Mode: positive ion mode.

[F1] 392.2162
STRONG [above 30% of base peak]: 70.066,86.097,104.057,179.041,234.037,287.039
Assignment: Ion formula probably C18H31N3NaO5+. This ion alone may not settle the call. The spectrum may be mixed. tR 3.7 min.
Peak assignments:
70.066 C4H8N+
86.097 C5H12N+
179.041 C6H8N2NaO3+
234.037 C9H9NNaO5+

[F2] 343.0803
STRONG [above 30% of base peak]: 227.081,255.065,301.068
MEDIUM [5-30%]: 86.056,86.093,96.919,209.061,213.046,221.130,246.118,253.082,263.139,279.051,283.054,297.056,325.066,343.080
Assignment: Ion formula probably C18H15O7+. Much of the strong signal is not assigned to this ion. tR 3.7 min.

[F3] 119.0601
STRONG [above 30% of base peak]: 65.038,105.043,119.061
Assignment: Ion formula C7H7N2+; adduct and structure open. This ion alone may not settle the call. tR 3.7 min.
Peak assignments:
65.038 C5H5+
119.061 C7H7N2+ precursor

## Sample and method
Organism: Homo sapiens
Acquired on: ABI Sciex 6600 TripleTOF
This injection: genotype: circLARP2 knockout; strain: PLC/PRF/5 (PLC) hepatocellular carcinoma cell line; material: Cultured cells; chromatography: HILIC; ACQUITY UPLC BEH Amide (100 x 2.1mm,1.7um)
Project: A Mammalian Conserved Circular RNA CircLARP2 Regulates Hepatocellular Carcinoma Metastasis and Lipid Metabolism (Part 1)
